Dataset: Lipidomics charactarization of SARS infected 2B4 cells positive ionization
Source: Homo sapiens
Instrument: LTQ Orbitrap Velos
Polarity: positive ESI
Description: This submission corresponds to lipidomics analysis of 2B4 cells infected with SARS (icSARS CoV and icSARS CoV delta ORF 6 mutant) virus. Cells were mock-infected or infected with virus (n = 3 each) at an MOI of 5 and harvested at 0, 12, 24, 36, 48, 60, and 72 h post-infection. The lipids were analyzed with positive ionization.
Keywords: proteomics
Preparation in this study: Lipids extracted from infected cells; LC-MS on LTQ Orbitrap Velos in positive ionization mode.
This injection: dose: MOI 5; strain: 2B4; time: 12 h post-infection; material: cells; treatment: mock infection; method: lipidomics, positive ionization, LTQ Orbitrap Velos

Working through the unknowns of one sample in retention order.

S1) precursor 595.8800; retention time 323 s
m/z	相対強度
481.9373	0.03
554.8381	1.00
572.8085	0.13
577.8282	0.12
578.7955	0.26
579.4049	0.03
Likely inorganic or metal-containing ion. A better scan would help confirm this.

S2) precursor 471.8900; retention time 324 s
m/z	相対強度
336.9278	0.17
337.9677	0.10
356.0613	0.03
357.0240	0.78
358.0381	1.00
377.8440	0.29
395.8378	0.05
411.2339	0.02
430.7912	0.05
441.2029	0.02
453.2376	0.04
Likely inorganic or metal-containing ion. A better scan would help confirm this.

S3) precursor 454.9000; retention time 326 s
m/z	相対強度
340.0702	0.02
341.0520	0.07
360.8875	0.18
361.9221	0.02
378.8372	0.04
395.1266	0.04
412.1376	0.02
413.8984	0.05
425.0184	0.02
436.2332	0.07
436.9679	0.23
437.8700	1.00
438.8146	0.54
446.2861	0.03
Likely inorganic or metal-containing ion. A better scan would help confirm this.

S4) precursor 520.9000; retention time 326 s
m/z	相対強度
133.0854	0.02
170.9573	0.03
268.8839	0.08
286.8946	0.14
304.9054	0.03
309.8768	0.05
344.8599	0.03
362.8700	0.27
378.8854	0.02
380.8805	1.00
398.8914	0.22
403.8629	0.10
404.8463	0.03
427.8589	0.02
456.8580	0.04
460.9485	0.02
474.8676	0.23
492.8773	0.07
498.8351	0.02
Likely inorganic or metal-containing ion.

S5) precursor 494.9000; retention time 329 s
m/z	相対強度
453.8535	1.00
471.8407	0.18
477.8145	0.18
Likely inorganic or metal-containing ion. A better scan would help confirm this.

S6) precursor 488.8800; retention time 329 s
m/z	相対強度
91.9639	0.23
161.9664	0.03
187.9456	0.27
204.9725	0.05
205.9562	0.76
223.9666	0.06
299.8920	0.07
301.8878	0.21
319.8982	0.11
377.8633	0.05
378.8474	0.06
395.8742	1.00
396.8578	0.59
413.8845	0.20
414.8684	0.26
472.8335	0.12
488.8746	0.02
Likely inorganic or metal-containing ion.

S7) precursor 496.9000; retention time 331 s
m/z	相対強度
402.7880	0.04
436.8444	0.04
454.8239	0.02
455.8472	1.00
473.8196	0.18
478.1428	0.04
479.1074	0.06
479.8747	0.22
Likely inorganic or metal-containing ion. A better scan would help confirm this.

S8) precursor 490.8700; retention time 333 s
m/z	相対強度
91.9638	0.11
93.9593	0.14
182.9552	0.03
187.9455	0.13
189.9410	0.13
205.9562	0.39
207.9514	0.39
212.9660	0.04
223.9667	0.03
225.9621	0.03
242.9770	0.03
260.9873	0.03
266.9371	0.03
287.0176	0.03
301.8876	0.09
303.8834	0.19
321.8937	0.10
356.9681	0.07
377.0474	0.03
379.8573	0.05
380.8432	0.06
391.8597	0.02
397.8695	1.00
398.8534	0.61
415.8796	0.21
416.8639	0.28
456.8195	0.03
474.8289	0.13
Likely inorganic or metal-containing ion.

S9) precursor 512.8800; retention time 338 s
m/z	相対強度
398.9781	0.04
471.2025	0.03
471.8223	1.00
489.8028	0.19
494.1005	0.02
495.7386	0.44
Likely inorganic or metal-containing ion.

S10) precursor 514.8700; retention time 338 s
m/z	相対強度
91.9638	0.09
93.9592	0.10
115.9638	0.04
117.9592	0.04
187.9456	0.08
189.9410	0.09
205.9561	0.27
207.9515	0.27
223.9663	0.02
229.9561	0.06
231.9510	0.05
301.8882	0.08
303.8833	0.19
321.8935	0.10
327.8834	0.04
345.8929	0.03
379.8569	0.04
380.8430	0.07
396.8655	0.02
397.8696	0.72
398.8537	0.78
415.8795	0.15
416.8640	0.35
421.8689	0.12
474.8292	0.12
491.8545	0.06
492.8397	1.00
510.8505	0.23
Likely inorganic or metal-containing ion.

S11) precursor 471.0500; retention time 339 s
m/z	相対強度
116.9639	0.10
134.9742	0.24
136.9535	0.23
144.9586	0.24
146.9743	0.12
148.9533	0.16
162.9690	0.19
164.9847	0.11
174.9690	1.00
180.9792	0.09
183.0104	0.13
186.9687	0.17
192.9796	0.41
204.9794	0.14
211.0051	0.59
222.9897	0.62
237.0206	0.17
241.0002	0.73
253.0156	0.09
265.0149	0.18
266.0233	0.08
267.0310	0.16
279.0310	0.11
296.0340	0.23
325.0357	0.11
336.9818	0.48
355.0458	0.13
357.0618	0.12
Tentative formulas, best first: C18H19N2O9S2+ 0.15.

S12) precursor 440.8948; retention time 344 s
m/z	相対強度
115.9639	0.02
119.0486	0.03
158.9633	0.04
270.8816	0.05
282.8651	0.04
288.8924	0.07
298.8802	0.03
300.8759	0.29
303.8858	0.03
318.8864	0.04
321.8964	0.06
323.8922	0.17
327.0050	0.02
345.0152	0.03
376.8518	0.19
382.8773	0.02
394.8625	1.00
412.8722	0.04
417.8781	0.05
Likely inorganic or metal-containing ion.

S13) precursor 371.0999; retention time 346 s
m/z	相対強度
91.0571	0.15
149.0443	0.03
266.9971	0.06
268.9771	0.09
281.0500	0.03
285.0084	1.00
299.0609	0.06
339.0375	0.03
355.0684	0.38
Likely siloxane background ion. A better scan would help confirm this.

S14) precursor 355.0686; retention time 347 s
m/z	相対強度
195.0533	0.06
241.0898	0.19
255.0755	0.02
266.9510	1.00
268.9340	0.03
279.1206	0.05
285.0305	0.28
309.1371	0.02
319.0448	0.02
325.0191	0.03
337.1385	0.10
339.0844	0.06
Likely siloxane background ion. A better scan would help confirm this.

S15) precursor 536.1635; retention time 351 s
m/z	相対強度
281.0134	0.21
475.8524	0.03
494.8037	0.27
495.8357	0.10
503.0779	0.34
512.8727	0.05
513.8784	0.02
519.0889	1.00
Likely siloxane background ion. A better scan would help confirm this.

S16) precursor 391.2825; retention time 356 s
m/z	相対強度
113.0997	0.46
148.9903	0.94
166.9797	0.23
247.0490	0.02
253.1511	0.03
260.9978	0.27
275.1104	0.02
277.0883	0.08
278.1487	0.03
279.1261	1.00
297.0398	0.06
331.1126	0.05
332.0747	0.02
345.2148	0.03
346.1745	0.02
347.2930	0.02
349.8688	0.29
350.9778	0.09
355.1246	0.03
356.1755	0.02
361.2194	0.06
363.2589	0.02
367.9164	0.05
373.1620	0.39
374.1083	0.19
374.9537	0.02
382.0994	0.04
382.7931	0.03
Ion formula probably C24H39O4+. A better scan would help confirm this. Some main peaks are unassigned, so the spectrum may be mixed.

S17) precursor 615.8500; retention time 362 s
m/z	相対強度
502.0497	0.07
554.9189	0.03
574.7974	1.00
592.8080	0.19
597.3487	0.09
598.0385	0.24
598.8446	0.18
Likely inorganic or metal-containing ion. A better scan would help confirm this.

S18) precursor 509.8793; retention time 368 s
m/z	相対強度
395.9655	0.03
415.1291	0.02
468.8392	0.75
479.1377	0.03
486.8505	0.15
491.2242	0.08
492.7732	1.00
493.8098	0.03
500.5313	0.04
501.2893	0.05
Likely inorganic or metal-containing ion. A better scan would help confirm this.

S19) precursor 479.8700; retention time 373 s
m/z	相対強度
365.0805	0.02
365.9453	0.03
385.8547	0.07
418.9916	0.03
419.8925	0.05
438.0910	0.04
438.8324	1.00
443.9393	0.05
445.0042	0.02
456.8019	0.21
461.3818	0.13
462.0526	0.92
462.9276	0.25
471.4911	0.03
Likely inorganic or metal-containing ion. A better scan would help confirm this.
